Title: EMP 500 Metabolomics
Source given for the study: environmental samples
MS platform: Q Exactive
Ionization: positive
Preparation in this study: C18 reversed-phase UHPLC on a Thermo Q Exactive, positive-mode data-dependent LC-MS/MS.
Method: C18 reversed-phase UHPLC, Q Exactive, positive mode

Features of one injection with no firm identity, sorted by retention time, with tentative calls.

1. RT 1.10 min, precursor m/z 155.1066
(67.055,35) = C5H7+; (72.937,55); (81.070,52) = C6H9+; (85.065,14) = C5H9O+; (90.948,20); (95.049,53) = C6H7O+; (95.085,34) = C7H11+; (97.065,49) = C6H9O+; (99.044,28) = C5H7O2+; (109.065,45) = C7H9O+; (109.101,15) = C8H13+; (110.071,27); (111.044,43) = C6H7O2+; (113.964,100); (127.075,18) = C7H11O2+; (131.974,48); (137.060,25); (155.107,41) = precursor
ID: Likely formula C9H14O2 ([M+H]+, ion C9H15O2+).

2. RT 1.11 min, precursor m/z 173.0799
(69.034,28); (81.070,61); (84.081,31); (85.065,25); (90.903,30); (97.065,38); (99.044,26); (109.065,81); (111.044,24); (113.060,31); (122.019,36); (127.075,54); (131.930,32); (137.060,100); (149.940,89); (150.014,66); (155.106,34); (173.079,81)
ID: Precursor loses 2 H2O to 137.060, CH2O2 to 127.075, C2H4O2 to 113.060, CH2O2 + H2O to 109.065. Low-mass fragments fit 127.075 C7H11O2+, 113.060 C6H9O2+, 111.044 C6H7O2+, 109.065 C7H9O+, 99.044 C5H7O2+, 97.065 C6H9O+, 85.065 C5H9O+, 81.070 C6H9+, 69.034 C4H5O+. No confident formula. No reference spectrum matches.

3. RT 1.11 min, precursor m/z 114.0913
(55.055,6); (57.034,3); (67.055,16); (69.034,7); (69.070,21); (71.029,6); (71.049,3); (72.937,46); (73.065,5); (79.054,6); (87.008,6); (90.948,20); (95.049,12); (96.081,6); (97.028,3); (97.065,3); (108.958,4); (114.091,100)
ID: Likely formula C6H11NO ([M+H]+, ion C6H12NO+).

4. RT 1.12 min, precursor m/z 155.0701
(67.055,34) = C5H7+; (72.937,44); (81.070,47) = C6H9+; (85.065,15) = C5H9O+; (90.948,20); (95.049,57) = C6H7O+; (95.085,33); (97.065,50) = C6H9O+; (99.044,35) = C5H7O2+; (109.065,44) = C7H9O+; (109.101,17); (110.071,20); (111.044,41) = C6H7O2+; (113.964,100); (127.075,20) = C7H11O2+; (131.974,46); (137.060,23) = C8H9O2+; (155.070,23) = precursor
ID: The ion is C8H11O3+.

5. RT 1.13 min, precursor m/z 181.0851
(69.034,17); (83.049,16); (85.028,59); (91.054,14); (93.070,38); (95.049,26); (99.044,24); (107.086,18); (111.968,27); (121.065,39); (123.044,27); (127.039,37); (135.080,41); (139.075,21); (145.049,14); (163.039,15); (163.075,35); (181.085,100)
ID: Precursor loses H2O to 163.075, C2H2O to 139.075, CH2O2 to 135.080, C2H4O2 to 121.065. Low-mass fragments fit 135.080 C9H11O+, 127.039 C6H7O3+, 123.044 C7H7O2+, 121.065 C8H9O+, 107.086 C8H11+, 99.044 C5H7O2+, 95.049 C6H7O+, 93.070 C7H9+, 91.054 C7H7+, 85.028 C4H5O2+, 83.049 C5H7O+, 69.034 C4H5O+. Commonly read as 91.054 (benzyl or tropylium), though other structures fit. No confident formula. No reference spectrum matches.

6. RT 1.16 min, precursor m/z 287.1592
(70.029,20) = C3H4NO+; (70.065,36) = C4H8N+; (84.081,19) = C5H10N+; (86.096,32) = C5H12N+; (87.055,22) = C3H7N2O+; (109.101,19) = C8H13+; (116.071,24) = C5H10NO2+; (137.096,23) = C9H13O+; (172.133,31) = C9H18NO2+; (180.138,39) = C11H18NO+; (181.049,19); (206.117,90) = C12H16NO2+; (211.108,19) = C10H15N2O3+; (224.128,70) = C12H18NO3+; (241.073,23); (241.154,30) = C12H21N2O3+; (242.138,19) = C12H20NO4+; (287.160,100) = precursor
ID: Likely formula C13H22N2O5 ([M+H]+, ion C13H23N2O5+). Class: Carboxylic acids and derivatives.

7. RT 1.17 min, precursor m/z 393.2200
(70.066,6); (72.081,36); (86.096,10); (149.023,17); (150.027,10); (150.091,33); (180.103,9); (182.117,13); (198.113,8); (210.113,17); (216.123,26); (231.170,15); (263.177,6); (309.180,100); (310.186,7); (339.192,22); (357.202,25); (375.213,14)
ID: Low-mass fragments fit 150.091 C9H12NO+, 86.096 C5H12N+, 72.081 C4H10N+, 70.066 C4H8N+. No confident formula. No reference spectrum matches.

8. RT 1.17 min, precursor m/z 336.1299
(70.065,3); (91.054,15) = C7H7+; (103.054,9) = C8H7+; (107.049,5) = C7H7O+; (120.081,3); (130.065,7) = C9H8N+; (131.049,17) = C9H7O+; (149.059,6) = C9H9O2+; (155.060,5) = C10H7N2+; (198.066,6) = C11H8N3O+; (215.093,11) = C11H11N4O+; (230.092,14) = C12H12N3O2+; (241.072,29) = C12H9N4O2+; (244.072,4); (261.098,16) = C12H13N4O3+; (276.098,13) = C13H14N3O4+; (287.077,100) = C13H11N4O4+; (288.080,7)
ID: Ion formula probably C14H18N5O5+.

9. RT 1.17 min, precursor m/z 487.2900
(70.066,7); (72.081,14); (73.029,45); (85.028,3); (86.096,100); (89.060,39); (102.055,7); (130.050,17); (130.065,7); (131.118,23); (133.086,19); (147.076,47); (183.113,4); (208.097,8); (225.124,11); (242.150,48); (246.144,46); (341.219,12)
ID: Low-mass fragments fit 147.076 C5H11N2O3+, 133.086 C6H13O3+, 131.118 C6H15N2O+, 130.065 C9H8N+, 130.050 C5H8NO3+, 102.055 C4H8NO2+, 89.060 C4H9O2+, 86.096 C5H12N+, 73.029 C3H5O2+, 72.081 C4H10N+, 70.066 C4H8N+. Commonly read as 133.086 (polyethylene glycol unit), 89.060 (polyethylene glycol unit), 86.096 (leucine or isoleucine immonium), though other structures fit. No confident formula. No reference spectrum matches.

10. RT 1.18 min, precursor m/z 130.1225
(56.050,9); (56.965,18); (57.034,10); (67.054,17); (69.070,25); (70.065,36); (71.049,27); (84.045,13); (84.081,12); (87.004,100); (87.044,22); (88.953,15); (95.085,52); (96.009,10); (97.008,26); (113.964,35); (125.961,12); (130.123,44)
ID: Likely formula C7H15NO ([M+H]+, ion C7H16NO+). Much of the strong signal is not assigned to this ion.

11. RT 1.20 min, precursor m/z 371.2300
(70.066,5); (73.029,13) = C3H5O2+; (84.081,3); (87.044,6) = C4H7O2+; (89.060,100) = C4H9O2+; (133.086,54) = C6H13O3+; (162.055,5); (177.112,13) = C8H17O4+; (327.202,7) = C14H31O8+
ID: Likely Octaethylene glycol, OCCOCCOCCOCCOCCOCCOCCOCCO or a close isomer (C16H34O9, [M+H]+).
Ranked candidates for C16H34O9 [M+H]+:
- Octaethylene glycol, OCCOCCOCCOCCOCCOCCOCCOCCO 46%
- other 54%

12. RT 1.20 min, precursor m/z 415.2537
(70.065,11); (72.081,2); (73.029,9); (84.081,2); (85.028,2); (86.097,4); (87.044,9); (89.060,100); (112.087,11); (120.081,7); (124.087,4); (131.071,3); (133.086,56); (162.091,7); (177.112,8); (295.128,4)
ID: Low-mass fragments fit 133.086 C6H13O3+, 120.081 C8H10N+, 112.087 C5H10N3+, 89.060 C4H9O2+, 87.044 C4H7O2+, 73.029 C3H5O2+, 70.065 C4H8N+. Commonly read as 133.086 (polyethylene glycol unit), 89.060 (polyethylene glycol unit), though other structures fit. No confident formula. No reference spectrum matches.

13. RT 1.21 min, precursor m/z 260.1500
(84.044,14) = C4H6NO+; (84.081,11) = C5H10N+; (86.024,18) = C3H4NO2+; (86.060,32) = C4H8NO+; (86.097,41) = C5H12N+; (95.049,18) = C6H7O+; (112.112,11) = C7H14N+; (125.096,14) = C8H13O+; (132.029,100) = C4H6NO4+; (132.102,22) = C6H14NO2+; (142.086,31) = C7H12NO2+; (143.107,42) = C8H15O2+; (143.118,13); (188.091,42) = C8H14NO4+; (197.129,67); (214.143,70) = C11H20NO3+; (242.175,13); (260.150,12) = precursor
ID: Ion formula probably C12H22NO5+. This scan alone may not settle the call.

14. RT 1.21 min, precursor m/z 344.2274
(60.056,15); (70.065,97); (72.081,13); (86.096,47); (87.044,12) = C4H7O2+; (89.060,100) = C4H9O2+; (116.071,19); (130.097,12); (132.102,10); (133.086,64) = C6H13O3+; (164.034,24); (172.061,13) = C7H10NO4+; (175.119,79); (177.112,12) = C8H17O4+; (185.092,39); (213.087,18); (229.154,32); (327.201,28) = C14H31O8+
ID: Ion formula probably C14H34NO8+.

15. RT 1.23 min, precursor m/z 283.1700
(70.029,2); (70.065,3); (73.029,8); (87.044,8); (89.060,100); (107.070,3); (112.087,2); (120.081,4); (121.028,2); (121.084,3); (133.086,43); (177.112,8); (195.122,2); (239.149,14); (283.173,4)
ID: Low-mass fragments fit 133.086 C6H13O3+, 89.060 C4H9O2+, 87.044 C4H7O2+, 73.029 C3H5O2+. Commonly read as 133.086 (polyethylene glycol unit), 89.060 (polyethylene glycol unit), though other structures fit. No confident formula. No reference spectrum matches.

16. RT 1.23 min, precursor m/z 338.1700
(70.065,4) = C4H8N+; (71.086,5) = C5H11+; (73.029,3) = C3H5O2+; (84.081,2); (95.060,7) = C5H7N2+; (99.081,1); (110.071,2) = C5H8N3+; (120.081,6) = C8H10N+; (124.087,3) = C6H10N3+; (130.065,25) = C9H8N+; (168.077,5) = C7H10N3O2+; (247.144,4) = C14H19N2O2+; (265.154,47) = C14H21N2O3+; (266.157,3); (288.079,3); (294.180,7); (320.159,3); (338.170,100) = precursor
ID: Ion formula probably C16H24N3O5+.

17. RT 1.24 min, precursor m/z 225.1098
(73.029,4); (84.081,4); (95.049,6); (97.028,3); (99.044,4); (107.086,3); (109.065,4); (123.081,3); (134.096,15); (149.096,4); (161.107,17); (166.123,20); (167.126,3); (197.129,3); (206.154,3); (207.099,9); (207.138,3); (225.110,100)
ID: Precursor loses H2O to 207.099. Low-mass fragments fit 161.107 C10H13N2+, 134.096 C9H12N+, 99.044 C5H7O2+, 84.081 C5H10N+, 73.029 C3H5O2+. Commonly read as 84.081 (lysine or pipecolate immonium), though other structures fit. No confident formula. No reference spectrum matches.

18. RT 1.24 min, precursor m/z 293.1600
(70.065,100) = C4H8N+; (73.029,5) = C3H5O2+; (84.081,7) = C5H10N+; (85.029,5) = C4H5O2+; (86.097,6) = C5H12N+; (88.039,6) = C3H6NO2+; (112.087,42) = C5H10N3+; (115.087,6) = C5H11N2O+; (116.071,8) = C5H10NO2+; (128.070,10) = C6H10NO2+; (130.086,10) = C6H12NO2+; (158.092,10) = C6H12N3O2+; (176.070,7) = C10H10NO2+; (188.070,9) = C11H10NO2+; (233.129,6) = C13H17N2O2+; (234.112,9) = C13H16NO3+; (276.138,7); (293.161,36) = precursor
ID: Likely formula C14H20N4O3 ([M+H]+, ion C14H21N4O3+).
Ranked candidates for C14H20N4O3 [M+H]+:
- NC(=NCCCC(N)C(=O)O)NC(=O)Cc1ccccc1 35%
- NC(N)=NCCCC(N)C(=O)OC(=O)Cc1ccccc1 6%
- CC(C=NC(CCCN=C(N)N)C(=O)O)=Cc1ccco1 4%
- other 55%

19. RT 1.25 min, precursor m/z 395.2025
(70.029,7) = C3H4NO+; (70.065,10) = C4H8N+; (72.081,7) = C4H10N+; (85.028,6) = C4H5O2+; (86.096,38) = C5H12N+; (116.070,12) = C5H10NO2+; (120.081,26) = C8H10N+; (128.107,100) = C7H14NO+; (132.102,6) = C6H14NO2+; (166.086,12) = C9H12NO2+; (185.055,8) = C7H9N2O4+; (229.155,7) = C11H21N2O3+; (230.138,7) = C11H20NO4+; (231.061,7); (233.150,18) = C10H21N2O4+; (257.149,10) = C12H21N2O4+; (275.160,47) = C12H23N2O5+; (311.160,10) = C15H23N2O5+
ID: Ion formula probably C16H31N2O9+.

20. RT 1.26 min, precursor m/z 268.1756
(70.065,10); (73.029,100) = C3H5O2+; (84.081,6); (86.097,3); (89.060,80) = C4H9O2+; (90.063,4); (109.065,4); (110.071,8); (113.964,26); (120.081,16); (131.974,9); (133.086,34) = C6H13O3+; (195.123,13) = C8H19O5+; (209.128,7); (226.155,4); (239.149,7) = C10H23O6+; (245.011,18); (251.078,15)
ID: Likely formula C11H22O6 ([M+NH4]+, ion C11H26NO6+).
Ranked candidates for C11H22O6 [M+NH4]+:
- 3-[2-[2-[2-(2-hydroxyethoxy)ethoxy]ethoxy]ethoxy]propanal, O=CCCOCCOCCOCCOCCO 7%
- OCCOCCOCCOCCC1OCCO1 (in silico) 5%
- other 88%

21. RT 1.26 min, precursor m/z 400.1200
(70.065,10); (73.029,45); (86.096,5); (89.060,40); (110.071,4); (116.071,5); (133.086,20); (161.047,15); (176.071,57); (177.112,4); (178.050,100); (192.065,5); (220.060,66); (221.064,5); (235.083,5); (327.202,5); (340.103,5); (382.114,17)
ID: Low-mass fragments fit 133.086 C6H13O3+, 89.060 C4H9O2+, 73.029 C3H5O2+, 70.065 C4H8N+. Commonly read as 133.086 (polyethylene glycol unit), 89.060 (polyethylene glycol unit), though other structures fit. No confident formula. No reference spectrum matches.

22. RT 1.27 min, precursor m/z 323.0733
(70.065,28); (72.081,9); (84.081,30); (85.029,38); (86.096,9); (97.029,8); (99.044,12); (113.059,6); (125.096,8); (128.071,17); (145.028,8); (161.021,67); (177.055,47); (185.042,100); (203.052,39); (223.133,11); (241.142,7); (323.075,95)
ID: Precursor loses C6H10O5 to 161.021. Low-mass fragments fit 128.071 C6H10NO2+, 125.096 C8H13O+, 99.044 C5H7O2+, 97.029 C5H5O2+, 86.096 C5H12N+, 85.029 C4H5O2+, 84.081 C5H10N+, 72.081 C4H10N+, 70.065 C4H8N+. Commonly read as 84.081 (lysine or pipecolate immonium), 70.065 (proline immonium), though other structures fit. No confident formula. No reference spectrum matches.

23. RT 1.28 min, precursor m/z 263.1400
(70.029,22) = C3H4NO+; (70.065,100) = C4H8N+; (84.044,3); (84.081,3); (86.096,7) = C5H12N+; (87.044,18) = C4H7O2+; (120.081,3); (127.075,3); (151.075,3); (172.075,6) = C11H10NO+; (189.102,15) = C11H13N2O+; (197.128,2); (209.117,3); (217.097,9) = C12H13N2O2+; (240.018,4); (245.092,6); (258.028,4); (263.139,20) = precursor
ID: Ion formula probably C14H19N2O3+. This scan alone may not settle the call.

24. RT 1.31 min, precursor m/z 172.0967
(70.065,10) = C4H8N+; (81.070,7) = C6H9+; (84.081,16) = C5H10N+; (109.065,10) = C7H9O+; (111.044,7) = C6H7O2+; (112.076,100) = C6H10NO+; (122.019,7); (126.091,14) = C7H12NO+; (127.075,7) = C7H11O2+; (130.966,7); (131.930,7); (137.060,11) = C8H9O2+; (140.071,45) = C7H10NO2+; (148.977,14); (149.940,20); (150.014,13); (155.106,7); (172.097,12) = precursor
ID: Likely formula C8H13NO3 ([M+H]+, ion C8H14NO3+).

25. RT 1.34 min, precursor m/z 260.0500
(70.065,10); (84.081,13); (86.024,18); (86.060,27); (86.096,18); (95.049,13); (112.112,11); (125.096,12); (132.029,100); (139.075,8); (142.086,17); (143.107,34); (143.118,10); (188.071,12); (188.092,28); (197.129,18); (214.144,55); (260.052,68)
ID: Low-mass fragments fit 86.024 C3H4NO2+. No confident formula. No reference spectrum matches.
